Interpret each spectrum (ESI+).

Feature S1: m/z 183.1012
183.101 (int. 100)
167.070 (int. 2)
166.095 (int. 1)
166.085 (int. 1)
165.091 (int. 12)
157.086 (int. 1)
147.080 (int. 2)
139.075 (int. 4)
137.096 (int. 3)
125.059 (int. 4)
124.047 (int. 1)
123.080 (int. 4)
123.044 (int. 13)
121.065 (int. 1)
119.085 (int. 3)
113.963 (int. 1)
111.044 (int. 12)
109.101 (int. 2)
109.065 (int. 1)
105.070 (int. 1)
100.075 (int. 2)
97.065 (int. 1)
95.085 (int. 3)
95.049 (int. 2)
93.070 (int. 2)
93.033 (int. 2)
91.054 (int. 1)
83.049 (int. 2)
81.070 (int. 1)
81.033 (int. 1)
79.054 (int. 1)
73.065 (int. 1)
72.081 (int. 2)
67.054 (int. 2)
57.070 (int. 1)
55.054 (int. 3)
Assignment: Ion C10H15O3+, likely [M+H]+ of C10H14O3; structure open. Confidence 0.85. It comes off at 4.0 min.
Assigned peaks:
183.101 precursor
167.070 C9H11O3+ (CH4 lost)
165.091 C10H13O2+ (H2O lost)
157.086 C8H13O3+ (C2H2 lost)
147.080 C10H11O+ (2 H2O lost)
139.075 C8H11O2+ (C2H4O lost)
137.096 C9H13O+ (CH2O2 lost)
125.059 C7H9O2+ (C3H6O lost)
123.080 C8H11O+ (C2H4O2 lost)
123.044 C7H7O2+ (C3H8O lost)
121.065 C8H9O+ (C2H6O2 lost)
119.085 C9H11+ (CH2O2 + H2O lost)
111.044 C6H7O2+ (C4H8O lost)
109.101 C8H13+ (C2H2O3 lost)
109.065 C7H9O+ (C3H6O2 lost)
105.070 C8H9+ (C2H6O3 lost)
97.065 C6H9O+ (C4H6O2 lost)
95.085 C7H11+ (C3H4O3 lost)
95.049 C6H7O+ (C4H8O2 lost)
93.070 C7H9+ (C3H6O3 lost)
93.033 C6H5O+ (C4H10O2 lost)
91.054 C7H7+ (C3H8O3 lost)
83.049 C5H7O+ (C5H8O2 lost)
81.070 C6H9+ (C4H6O3 lost)
81.033 C5H5O+ (C5H10O2 lost)
79.054 C6H7+ (C4H8O3 lost)
73.065 C4H9O+ (C6H6O2 lost)
67.054 C5H7+ (C5H8O3 lost)
57.070 C4H9+ (C6H6O3 lost)
55.054 C4H7+ (C6H8O3 lost)

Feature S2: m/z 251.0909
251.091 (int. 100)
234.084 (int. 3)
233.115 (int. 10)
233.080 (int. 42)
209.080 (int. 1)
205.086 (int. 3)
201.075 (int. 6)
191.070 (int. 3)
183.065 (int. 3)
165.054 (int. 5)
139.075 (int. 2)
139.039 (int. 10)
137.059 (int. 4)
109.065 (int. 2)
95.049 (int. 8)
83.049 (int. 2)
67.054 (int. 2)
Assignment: Tentatively Citrinin, CC1=C2C(=COC(C)C2C)C(=O)C(C(=O)O)=C1O (C13H14O5, [M+H]+). Confidence 0.50. It comes off at 4.2 min.
Candidates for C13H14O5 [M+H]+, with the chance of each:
Citrinin, CC1=C2C(=COC(C)C2C)C(=O)C(C(=O)O)=C1O (50%)
something else (50%)
Assigned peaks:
251.091 precursor
233.080 C13H13O4+ (H2O lost)
205.086 C12H13O3+ (CH2O2 lost)
201.075 C9H13O5+ (C4H2 lost)
191.070 C11H11O3+ (C2H4O2 lost)
183.065 C9H11O4+ (C4H4O lost)
165.054 C9H9O3+ (C4H6O2 lost)
139.075 C8H11O2+ (C5H4O3 lost)
139.039 C7H7O3+ (C6H8O2 lost)
137.059 C8H9O2+ (C5H6O3 lost)
95.049 C6H7O+ (C7H8O4 lost)
83.049 C5H7O+ (C8H8O4 lost)
67.054 C5H7+ (C8H8O5 lost)

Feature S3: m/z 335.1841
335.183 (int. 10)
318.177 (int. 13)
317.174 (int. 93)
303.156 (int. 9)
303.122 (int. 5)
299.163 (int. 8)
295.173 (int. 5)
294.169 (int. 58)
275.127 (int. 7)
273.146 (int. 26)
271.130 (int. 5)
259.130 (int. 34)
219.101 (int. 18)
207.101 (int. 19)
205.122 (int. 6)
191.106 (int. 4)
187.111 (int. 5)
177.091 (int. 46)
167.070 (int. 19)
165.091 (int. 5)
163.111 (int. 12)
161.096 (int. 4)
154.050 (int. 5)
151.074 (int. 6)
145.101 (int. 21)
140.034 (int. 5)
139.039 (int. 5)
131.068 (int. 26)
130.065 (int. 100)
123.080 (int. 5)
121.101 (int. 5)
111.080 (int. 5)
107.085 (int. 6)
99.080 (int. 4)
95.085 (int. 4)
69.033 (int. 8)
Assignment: Ion formula probably C19H27O5+. It comes off at 4.2 min.

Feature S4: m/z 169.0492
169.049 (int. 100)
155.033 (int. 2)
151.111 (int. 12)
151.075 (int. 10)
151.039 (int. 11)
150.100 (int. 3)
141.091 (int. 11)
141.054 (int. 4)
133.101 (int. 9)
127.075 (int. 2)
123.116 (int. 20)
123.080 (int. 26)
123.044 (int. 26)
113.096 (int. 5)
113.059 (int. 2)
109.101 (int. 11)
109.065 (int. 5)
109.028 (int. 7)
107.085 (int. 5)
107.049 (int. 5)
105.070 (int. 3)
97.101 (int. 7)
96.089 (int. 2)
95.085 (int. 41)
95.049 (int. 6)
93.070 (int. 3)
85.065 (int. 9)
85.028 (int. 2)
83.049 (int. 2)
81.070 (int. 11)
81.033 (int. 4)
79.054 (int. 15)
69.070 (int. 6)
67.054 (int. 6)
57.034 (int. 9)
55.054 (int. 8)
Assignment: Composition C8H9O4+; not identified further. May be an in-source fragment. It comes off at 3.9 min.

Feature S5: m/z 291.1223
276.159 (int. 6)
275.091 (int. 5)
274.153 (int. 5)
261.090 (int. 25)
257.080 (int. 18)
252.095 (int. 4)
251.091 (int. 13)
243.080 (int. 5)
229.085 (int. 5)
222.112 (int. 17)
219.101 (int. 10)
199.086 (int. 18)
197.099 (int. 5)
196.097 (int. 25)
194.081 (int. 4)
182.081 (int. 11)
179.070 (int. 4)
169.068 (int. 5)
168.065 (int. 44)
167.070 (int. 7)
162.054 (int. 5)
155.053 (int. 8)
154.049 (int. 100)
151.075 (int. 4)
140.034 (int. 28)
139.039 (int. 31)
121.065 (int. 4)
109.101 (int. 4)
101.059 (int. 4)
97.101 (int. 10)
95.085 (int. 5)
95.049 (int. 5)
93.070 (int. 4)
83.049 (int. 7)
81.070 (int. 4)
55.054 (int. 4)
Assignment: Composition C16H19O5+; not identified further. A better scan would help confirm this. Some main peaks are unassigned, so the spectrum may be mixed. It comes off at 4.1 min.

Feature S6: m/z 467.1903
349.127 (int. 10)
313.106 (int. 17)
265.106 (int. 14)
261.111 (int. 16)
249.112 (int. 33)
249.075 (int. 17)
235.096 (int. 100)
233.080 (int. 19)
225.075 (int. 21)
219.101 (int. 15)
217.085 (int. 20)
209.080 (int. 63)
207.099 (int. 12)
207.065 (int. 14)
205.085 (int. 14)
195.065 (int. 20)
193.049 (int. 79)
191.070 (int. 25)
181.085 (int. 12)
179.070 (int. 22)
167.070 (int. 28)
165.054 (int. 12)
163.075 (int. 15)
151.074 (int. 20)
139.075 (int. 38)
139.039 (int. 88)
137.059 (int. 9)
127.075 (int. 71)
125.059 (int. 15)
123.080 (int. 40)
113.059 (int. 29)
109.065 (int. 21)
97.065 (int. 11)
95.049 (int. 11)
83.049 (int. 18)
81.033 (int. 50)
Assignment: Ion formula probably C23H31O10+. Confidence 0.79. It comes off at 4.0 min.
Candidates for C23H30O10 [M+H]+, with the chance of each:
COc1ccc(OC)c2c1CC(C(C)=O)OC2OC1CC(OC(C)=O)C(OC(C)=O)C(C)O1 (6%)
CCC1OC2OC(C3OC3C(O)C(=O)C=Cc3oc(=O)cc(OC)c3C)C(O)C2(C)C1(C)O (in silico) (4%)
something else (90%)
Assigned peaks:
349.127 C18H21O7+ (C5H10O3 lost)
265.106 C14H17O5+
261.111 C15H17O4+
249.112 C14H17O4+
249.075 C13H13O5+
235.096 C13H15O4+
233.080 C13H13O4+
225.075 C11H13O5+
219.101 C13H15O3+
217.085 C13H13O3+
209.080 C11H13O4+
207.065 C11H11O4+
205.085 C12H13O3+
195.065 C10H11O4+
193.049 C10H9O4+
191.070 C11H11O3+
181.085 C10H13O3+
179.070 C10H11O3+
167.070 C9H11O3+
165.054 C9H9O3+
163.075 C10H11O2+
139.075 C8H11O2+
139.039 C7H7O3+
137.059 C8H9O2+
127.075 C7H11O2+
125.059 C7H9O2+
123.080 C8H11O+
113.059 C6H9O2+
109.065 C7H9O+
97.065 C6H9O+
95.049 C6H7O+
83.049 C5H7O+
81.033 C5H5O+

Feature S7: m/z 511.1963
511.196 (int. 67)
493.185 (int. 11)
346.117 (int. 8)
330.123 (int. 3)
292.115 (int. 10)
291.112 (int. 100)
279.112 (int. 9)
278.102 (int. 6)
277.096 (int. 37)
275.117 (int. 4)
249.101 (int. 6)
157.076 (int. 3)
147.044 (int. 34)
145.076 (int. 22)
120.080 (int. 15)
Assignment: Ion C29H27N4O5+, likely [M+H]+ of C29H26N4O5; structure open. Confidence 0.89. It comes off at 4.3 min.
Assigned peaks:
511.196 precursor
493.185 C29H25N4O4+ (H2O lost)
346.117 C20H16N3O3+ (C9H11NO2 lost)
291.112 C18H15N2O2+
279.112 C17H15N2O2+
277.096 C17H13N2O2+
275.117 C18H15N2O+
249.101 C16H13N2O+
147.044 C9H7O2+
145.076 C9H9N2+
120.080 C8H10N+

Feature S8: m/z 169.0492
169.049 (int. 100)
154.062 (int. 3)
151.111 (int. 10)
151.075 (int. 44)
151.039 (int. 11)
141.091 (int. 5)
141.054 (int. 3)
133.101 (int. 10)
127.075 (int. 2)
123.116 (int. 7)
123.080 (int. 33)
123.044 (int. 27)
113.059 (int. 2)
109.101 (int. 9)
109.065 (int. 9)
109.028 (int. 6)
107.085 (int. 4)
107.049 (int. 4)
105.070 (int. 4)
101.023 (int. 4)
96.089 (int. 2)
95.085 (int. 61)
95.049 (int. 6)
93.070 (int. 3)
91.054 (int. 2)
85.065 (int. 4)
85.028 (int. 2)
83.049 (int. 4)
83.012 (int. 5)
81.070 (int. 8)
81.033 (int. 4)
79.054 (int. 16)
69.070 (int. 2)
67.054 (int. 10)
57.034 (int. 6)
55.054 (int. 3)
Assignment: Ion C8H9O4+, likely [M+H]+ of C8H8O4; structure open. It comes off at 4.3 min.

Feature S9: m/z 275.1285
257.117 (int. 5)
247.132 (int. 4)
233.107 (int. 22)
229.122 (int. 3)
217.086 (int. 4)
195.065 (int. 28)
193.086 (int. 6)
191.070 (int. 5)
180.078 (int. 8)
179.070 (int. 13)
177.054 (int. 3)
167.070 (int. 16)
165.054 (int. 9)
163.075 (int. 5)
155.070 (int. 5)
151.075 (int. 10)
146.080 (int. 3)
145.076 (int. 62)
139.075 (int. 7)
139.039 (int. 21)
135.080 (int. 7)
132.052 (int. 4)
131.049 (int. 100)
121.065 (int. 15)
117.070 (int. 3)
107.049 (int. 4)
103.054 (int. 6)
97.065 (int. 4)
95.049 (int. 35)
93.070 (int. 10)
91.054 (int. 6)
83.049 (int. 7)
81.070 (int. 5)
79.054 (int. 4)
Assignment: Fragments with one fitting formula: 139.039 C7H7O3+, 135.080 C9H11O+, 121.065 C8H9O+, 103.054 C8H7+, 95.049 C6H7O+, 93.070 C7H9+, 91.054 C7H7+, 83.049 C5H7O+. Formula: undetermined. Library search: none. It comes off at 4.5 min.

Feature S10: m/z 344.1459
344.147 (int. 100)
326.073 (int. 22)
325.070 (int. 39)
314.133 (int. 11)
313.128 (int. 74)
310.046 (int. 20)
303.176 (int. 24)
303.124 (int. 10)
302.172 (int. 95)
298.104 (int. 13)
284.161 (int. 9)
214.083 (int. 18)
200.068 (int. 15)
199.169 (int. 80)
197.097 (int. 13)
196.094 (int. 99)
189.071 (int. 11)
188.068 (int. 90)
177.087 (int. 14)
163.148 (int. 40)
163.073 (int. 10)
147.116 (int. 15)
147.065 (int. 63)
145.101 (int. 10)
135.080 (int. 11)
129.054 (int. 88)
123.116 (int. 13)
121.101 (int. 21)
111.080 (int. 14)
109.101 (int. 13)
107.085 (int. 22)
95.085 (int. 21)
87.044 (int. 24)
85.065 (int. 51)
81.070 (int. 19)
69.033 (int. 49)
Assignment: Ion formula probably C17H23NNaO5+. Confidence 0.75. It comes off at 4.2 min.
Assigned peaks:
344.147 precursor
313.128 C16H20NNaO4+•
298.104 C15H17NNaO4+ (C2H6O lost)
214.083 C11H13NNaO2+ (C6H10O3 lost)
200.068 C10H11NNaO2+ (C7H12O3 lost)
196.094 C8H15NNaO3+ (C9H8O2 lost)
188.068 C9H11NNaO2+ (C8H12O3 lost)
177.087 C9H14NaO2+ (C8H9NO3 lost)
163.148 C12H19+ (C5H4NNaO5 lost)
163.073 C8H12NaO2+ (C9H11NO3 lost)
147.116 C11H15+ (C6H8NNaO5 lost)
147.065 C6H11O4+ (C11H12NNaO lost)
145.101 C11H13+ (C6H10NNaO5 lost)
135.080 C9H11O+
129.054 C6H9O3+
123.116 C9H15+
121.101 C9H13+
111.080 C7H11O+
109.101 C8H13+
107.085 C8H11+
95.085 C7H11+
87.044 C4H7O2+
85.065 C5H9O+
81.070 C6H9+
69.033 C4H5O+

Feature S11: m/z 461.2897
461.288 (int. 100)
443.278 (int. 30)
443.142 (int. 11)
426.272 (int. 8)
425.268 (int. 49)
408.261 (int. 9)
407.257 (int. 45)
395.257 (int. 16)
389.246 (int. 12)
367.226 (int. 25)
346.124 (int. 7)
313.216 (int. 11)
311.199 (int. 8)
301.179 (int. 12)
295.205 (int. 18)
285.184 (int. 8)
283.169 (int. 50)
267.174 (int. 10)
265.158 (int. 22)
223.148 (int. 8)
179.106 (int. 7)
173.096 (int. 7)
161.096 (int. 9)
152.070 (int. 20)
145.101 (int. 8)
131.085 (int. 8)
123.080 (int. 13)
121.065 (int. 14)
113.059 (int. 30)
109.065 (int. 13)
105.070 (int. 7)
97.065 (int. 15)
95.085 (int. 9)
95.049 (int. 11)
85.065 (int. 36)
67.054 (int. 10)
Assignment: Ion C27H41O6+, likely [M+H]+ of C27H40O6; structure open. Confidence 0.73. It comes off at 4.5 min.
Assigned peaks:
461.288 precursor
443.278 C27H39O5+ (H2O lost)
425.268 C27H37O4+ (2 H2O lost)
407.257 C27H35O3+ (3 H2O lost)
395.257 C26H35O3+ (CH6O3 lost)
389.246 C27H33O2+ (H8O4 lost)
367.226 C24H31O3+ (C3H10O3 lost)
313.216 C21H29O2+ (C6H12O4 lost)
311.199 C21H27O2+ (C6H14O4 lost)
301.179 C19H25O3+ (C8H16O3 lost)
295.205 C21H27O+ (C6H14O5 lost)
285.184 C19H25O2+ (C8H16O4 lost)
283.169 C19H23O2+ (C8H18O4 lost)
267.174 C19H23O+ (C8H18O5 lost)
223.148 C17H19+
179.106 C11H15O2+
173.096 C12H13O+
161.096 C11H13O+
145.101 C11H13+
131.085 C10H11+
123.080 C8H11O+
121.065 C8H9O+
113.059 C6H9O2+
109.065 C7H9O+
105.070 C8H9+
97.065 C6H9O+
95.085 C7H11+
95.049 C6H7O+
85.065 C5H9O+
67.054 C5H7+

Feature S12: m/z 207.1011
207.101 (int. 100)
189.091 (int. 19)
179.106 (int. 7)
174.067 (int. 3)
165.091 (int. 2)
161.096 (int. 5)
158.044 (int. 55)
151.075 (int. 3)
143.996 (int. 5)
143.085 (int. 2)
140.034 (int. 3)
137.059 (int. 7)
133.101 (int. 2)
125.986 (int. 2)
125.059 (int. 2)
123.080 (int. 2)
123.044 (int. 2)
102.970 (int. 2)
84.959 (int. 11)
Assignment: Composition C12H15O3+; not identified further. It comes off at 4.6 min.

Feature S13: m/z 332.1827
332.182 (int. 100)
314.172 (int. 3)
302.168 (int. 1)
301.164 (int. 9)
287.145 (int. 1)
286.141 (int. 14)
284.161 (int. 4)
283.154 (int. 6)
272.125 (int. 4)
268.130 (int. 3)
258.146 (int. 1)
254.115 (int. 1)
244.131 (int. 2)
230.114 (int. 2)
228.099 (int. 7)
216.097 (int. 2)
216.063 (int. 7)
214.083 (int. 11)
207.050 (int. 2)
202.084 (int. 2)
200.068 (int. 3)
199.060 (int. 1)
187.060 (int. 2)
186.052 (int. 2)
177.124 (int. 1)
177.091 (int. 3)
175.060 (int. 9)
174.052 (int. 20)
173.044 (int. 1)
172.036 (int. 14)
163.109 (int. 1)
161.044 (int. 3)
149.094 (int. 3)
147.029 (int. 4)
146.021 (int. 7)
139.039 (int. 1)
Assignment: Ion formula probably C17H27NNaO4+. A better scan would help confirm this. Confidence 0.73. It comes off at 4.3 min.
Assigned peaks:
332.182 precursor
314.172 C17H25NNaO3+ (H2O lost)
301.164 C16H24NNaO3+•
286.141 C15H21NNaO3+ (C2H6O lost)
284.161 C16H23NNaO2+ (CH4O2 lost)
272.125 C14H19NNaO3+ (C3H8O lost)
258.146 C14H21NNaO2+ (C3H6O2 lost)
244.131 C13H19NNaO2+ (C4H8O2 lost)
230.114 C12H17NNaO2+ (C5H10O2 lost)
228.099 C12H15NNaO2+ (C5H12O2 lost)
216.063 C10H11NNaO3+ (C7H16O lost)
214.083 C11H13NNaO2+ (C6H14O2 lost)
202.084 C10H13NNaO2+ (C7H14O2 lost)
200.068 C10H11NNaO2+ (C7H16O2 lost)
186.052 C9H9NNaO2+ (C8H18O2 lost)
177.124 C10H18NaO+ (C7H9NO3 lost)
177.091 C11H13O2+ (C6H14NNaO2 lost)
175.060 C8H10NNaO2+•
174.052 C8H9NNaO2+ (C9H18O2 lost)
172.036 C8H7NNaO2+ (C9H20O2 lost)
163.109 C9H16NaO+ (C8H11NO3 lost)
161.044 C7H8NNaO2+•
149.094 C8H14NaO+ (C9H13NO3 lost)
147.029 C6H6NNaO2+•
146.021 C6H5NNaO2+ (C11H22O2 lost)
139.039 C7H7O3+ (C10H20NNaO lost)

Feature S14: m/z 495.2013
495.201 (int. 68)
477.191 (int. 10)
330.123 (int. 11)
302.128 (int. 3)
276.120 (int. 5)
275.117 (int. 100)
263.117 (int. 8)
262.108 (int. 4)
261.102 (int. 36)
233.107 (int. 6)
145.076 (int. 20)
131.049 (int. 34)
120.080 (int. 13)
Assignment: Ion C29H27N4O4+, likely [M+H]+ of C29H26N4O4; structure open. Class: Carboxylic acids and derivatives. Confidence 0.88. It comes off at 4.5 min.
Assigned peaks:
495.201 precursor
477.191 C29H25N4O3+ (H2O lost)
330.123 C20H16N3O2+ (C9H11NO2 lost)
275.117 C18H15N2O+
263.117 C17H15N2O+
261.102 C17H13N2O+
233.107 C16H13N2+
145.076 C9H9N2+
131.049 C9H7O+
120.080 C8H10N+

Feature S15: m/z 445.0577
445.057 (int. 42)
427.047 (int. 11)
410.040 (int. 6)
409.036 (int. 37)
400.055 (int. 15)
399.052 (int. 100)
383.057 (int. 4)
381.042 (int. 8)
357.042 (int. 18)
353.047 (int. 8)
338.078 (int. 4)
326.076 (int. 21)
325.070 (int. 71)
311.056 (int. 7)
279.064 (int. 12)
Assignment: Ion C21H17O9S+, likely [M+H]+ of C21H16O9S; structure open. Confidence 0.85. It comes off at 3.9 min.
Assigned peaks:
445.057 precursor
427.047 C21H15O8S+ (H2O lost)
409.036 C21H13O7S+ (2 H2O lost)
399.052 C20H15O7S+ (CH2O2 lost)
383.057 C20H15O6S+ (CH2O3 lost)
381.042 C20H13O6S+ (CH2O2 + H2O lost)
357.042 C18H13O6S+ (C3H4O3 lost)
353.047 C19H13O5S+ (C2H4O4 lost)
325.070 C18H13O6+ (C3H4O3S lost)
279.064 C17H11O4+ (C4H6O5S lost)

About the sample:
Source given for the study: Alternaria
MS platform: Q Exactive
Sample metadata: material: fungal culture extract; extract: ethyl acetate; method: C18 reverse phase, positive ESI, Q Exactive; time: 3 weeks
Data set: Chemical and Genetic Fungal Diversity
Tags: LCMS, ALTERNARIA
